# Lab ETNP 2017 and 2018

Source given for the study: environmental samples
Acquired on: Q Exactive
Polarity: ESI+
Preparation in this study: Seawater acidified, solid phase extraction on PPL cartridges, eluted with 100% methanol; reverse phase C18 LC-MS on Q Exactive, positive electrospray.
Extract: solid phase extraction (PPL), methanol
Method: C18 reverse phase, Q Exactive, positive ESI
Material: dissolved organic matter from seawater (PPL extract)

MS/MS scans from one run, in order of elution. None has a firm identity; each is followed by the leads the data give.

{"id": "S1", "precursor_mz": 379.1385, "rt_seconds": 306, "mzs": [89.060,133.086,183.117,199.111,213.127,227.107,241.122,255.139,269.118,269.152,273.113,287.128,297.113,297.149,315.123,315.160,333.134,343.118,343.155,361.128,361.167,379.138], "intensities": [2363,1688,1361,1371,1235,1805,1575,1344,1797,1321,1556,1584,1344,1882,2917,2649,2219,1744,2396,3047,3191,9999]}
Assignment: The ion is C19H23O8+. Confidence 0.98.
Peak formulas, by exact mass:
  379.138 precursor
  361.128 C19H21O7+ loss of H2O
  343.118 C19H19O6+ loss of 2 H2O
  333.134 C18H21O6+ loss of CH2O2
  315.123 C18H19O5+ loss of CH2O2 + H2O
  297.113 C18H17O4+ loss of CH6O4
  287.128 C17H19O4+ loss of C2H4O4
  273.113 C16H17O4+
  269.118 C17H17O3+
  255.139 C17H19O2+
  241.122 C16H17O2+
  227.107 C15H15O2+
  213.127 C15H17O+
  199.111 C14H15O+
  183.117 C14H15+
  133.086 C6H13O3+
  89.060 C4H9O2+

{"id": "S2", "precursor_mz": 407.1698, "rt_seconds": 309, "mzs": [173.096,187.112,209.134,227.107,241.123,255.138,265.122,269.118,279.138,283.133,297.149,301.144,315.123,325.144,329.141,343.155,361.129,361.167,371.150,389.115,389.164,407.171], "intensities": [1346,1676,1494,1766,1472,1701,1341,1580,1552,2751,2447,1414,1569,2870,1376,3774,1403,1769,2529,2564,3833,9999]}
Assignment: Ion C21H27O8+, likely [M+H]+ of C21H26O8; structure open. Confidence 0.85.
Peak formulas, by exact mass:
  407.171 precursor
  371.150 C21H23O6+ loss of 2 H2O
  361.129 C19H21O7+ loss of C2H6O
  343.155 C20H23O5+ loss of CH2O2 + H2O
  325.144 C20H21O4+ loss of CH6O4
  315.123 C18H19O5+ loss of C3H8O3
  301.144 C18H21O4+
  297.149 C19H21O3+
  283.133 C18H19O3+
  279.138 C19H19O2+
  269.118 C17H17O3+
  265.122 C18H17O2+
  255.138 C17H19O2+
  241.123 C16H17O2+
  227.107 C15H15O2+
  209.134 C16H17+
  187.112 C13H15O+
  173.096 C12H13O+

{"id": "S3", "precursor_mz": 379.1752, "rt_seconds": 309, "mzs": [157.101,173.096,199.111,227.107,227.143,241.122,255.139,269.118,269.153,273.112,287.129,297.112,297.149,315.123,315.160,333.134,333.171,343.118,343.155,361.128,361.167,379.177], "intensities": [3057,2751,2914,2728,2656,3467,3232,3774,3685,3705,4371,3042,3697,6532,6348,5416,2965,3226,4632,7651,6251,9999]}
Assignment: Ion C20H27O7+, likely [M+H]+ of C20H26O7; structure open. Confidence 0.93.
Peak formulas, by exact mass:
  379.177 precursor
  343.155 C20H23O5+ loss of 2 H2O
  333.171 C19H25O5+ loss of CH2O2
  333.134 C18H21O6+ loss of C2H6O
  315.160 C19H23O4+ loss of CH2O2 + H2O
  315.123 C18H19O5+ loss of C2H8O2
  297.149 C19H21O3+ loss of CH6O4
  297.112 C18H17O4+ loss of C2H10O3
  287.129 C17H19O4+ loss of C3H8O3
  273.112 C16H17O4+
  269.118 C17H17O3+
  241.122 C16H17O2+
  227.143 C16H19O+
  227.107 C15H15O2+
  199.111 C14H15O+
  173.096 C12H13O+
  157.101 C12H13+

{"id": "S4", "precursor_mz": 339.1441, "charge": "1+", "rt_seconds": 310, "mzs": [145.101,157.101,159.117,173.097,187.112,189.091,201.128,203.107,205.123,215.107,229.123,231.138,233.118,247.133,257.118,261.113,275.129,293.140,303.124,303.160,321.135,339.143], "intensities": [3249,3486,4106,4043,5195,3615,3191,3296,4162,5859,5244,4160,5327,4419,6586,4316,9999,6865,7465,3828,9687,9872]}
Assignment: Ion C17H23O7+, likely [M+H]+ of C17H22O7; structure open. Confidence 0.97.
Peak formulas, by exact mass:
  339.143 precursor
  257.118 C16H17O3+ loss of CH6O4
  247.133 C15H19O3+ loss of C2H4O4
  233.118 C14H17O3+
  231.138 C15H19O2+
  229.123 C15H17O2+
  215.107 C14H15O2+
  205.123 C13H17O2+
  203.107 C13H15O2+
  201.128 C14H17O+
  189.091 C12H13O2+
  187.112 C13H15O+
  173.097 C12H13O+
  159.117 C12H15+
  157.101 C12H13+
  145.101 C11H13+

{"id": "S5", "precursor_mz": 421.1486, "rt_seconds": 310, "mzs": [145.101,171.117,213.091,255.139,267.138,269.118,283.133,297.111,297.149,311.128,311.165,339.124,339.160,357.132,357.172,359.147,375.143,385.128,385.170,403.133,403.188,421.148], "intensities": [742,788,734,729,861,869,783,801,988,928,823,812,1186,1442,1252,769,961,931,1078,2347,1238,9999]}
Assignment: Best ion formula, uncertain: C21H25O9+. This scan alone may not settle the call. Confidence 0.86.
Peak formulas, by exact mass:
  421.148 precursor
  385.128 C21H21O7+ loss of 2 H2O
  375.143 C20H23O7+ loss of CH2O2
  339.124 C20H19O5+ loss of CH6O4
  311.128 C19H19O4+
  297.149 C19H21O3+
  283.133 C18H19O3+
  269.118 C17H17O3+
  267.138 C18H19O2+
  255.139 C17H19O2+
  213.091 C14H13O2+
  171.117 C13H15+
  145.101 C11H13+

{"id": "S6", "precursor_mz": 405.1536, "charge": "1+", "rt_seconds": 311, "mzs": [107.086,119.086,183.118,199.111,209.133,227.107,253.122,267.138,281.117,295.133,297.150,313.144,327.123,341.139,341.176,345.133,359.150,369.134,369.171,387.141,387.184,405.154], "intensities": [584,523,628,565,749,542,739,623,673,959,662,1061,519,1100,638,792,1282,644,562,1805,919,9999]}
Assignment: Best ion formula, uncertain: C21H25O8+. This scan alone may not settle the call. Confidence 0.79.
Peak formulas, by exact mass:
  405.154 precursor
  369.134 C21H21O6+ loss of 2 H2O
  359.150 C20H23O6+ loss of CH2O2
  345.133 C19H21O6+ loss of C2H4O2
  341.139 C20H21O5+ loss of CH2O2 + H2O
  327.123 C19H19O5+ loss of C2H6O3
  313.144 C19H21O4+ loss of C2H4O4
  297.150 C19H21O3+
  295.133 C19H19O3+
  281.117 C18H17O3+
  267.138 C18H19O2+
  253.122 C17H17O2+
  227.107 C15H15O2+
  209.133 C16H17+
  199.111 C14H15O+
  183.118 C14H15+
  119.086 C9H11+
  107.086 C8H11+

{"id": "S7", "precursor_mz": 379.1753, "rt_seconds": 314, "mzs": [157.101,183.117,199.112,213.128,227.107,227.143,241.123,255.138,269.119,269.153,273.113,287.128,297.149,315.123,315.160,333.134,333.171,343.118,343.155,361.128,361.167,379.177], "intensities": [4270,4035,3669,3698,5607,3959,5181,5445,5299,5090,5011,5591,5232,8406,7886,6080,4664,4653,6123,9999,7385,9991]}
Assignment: Ion C20H27O7+, likely [M+H]+ of C20H26O7; structure open. Confidence 0.92.
Peak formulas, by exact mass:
  379.177 precursor
  343.155 C20H23O5+ loss of 2 H2O
  333.171 C19H25O5+ loss of CH2O2
  333.134 C18H21O6+ loss of C2H6O
  315.160 C19H23O4+ loss of CH2O2 + H2O
  315.123 C18H19O5+ loss of C2H8O2
  297.149 C19H21O3+ loss of CH6O4
  287.128 C17H19O4+ loss of C3H8O3
  273.113 C16H17O4+
  269.153 C18H21O2+
  255.138 C17H19O2+
  241.123 C16H17O2+
  227.143 C16H19O+
  227.107 C15H15O2+
  213.128 C15H17O+
  199.112 C14H15O+
  183.117 C14H15+
  157.101 C12H13+

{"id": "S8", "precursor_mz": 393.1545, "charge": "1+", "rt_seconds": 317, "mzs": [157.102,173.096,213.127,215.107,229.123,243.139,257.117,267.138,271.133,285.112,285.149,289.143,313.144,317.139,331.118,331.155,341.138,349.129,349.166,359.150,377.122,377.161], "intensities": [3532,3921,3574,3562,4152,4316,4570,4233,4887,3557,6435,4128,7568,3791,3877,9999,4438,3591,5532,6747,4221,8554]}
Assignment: Best ion formula, uncertain: C20H25O8+. Confidence 0.86.
Peak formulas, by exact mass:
  349.166 C19H25O6+ loss of CO2
  349.129 C18H21O7+ loss of C2H4O
  331.155 C19H23O5+ loss of CH2O3
  331.118 C18H19O6+ loss of C2H6O2
  317.139 C18H21O5+ loss of C2H4O3
  313.144 C19H21O4+ loss of CH4O4
  289.143 C17H21O4+
  285.149 C18H21O3+
  285.112 C17H17O4+
  271.133 C17H19O3+
  267.138 C18H19O2+
  257.117 C16H17O3+
  243.139 C16H19O2+
  229.123 C15H17O2+
  215.107 C14H15O2+
  213.127 C15H17O+
  173.096 C12H13O+
  157.102 C12H13+
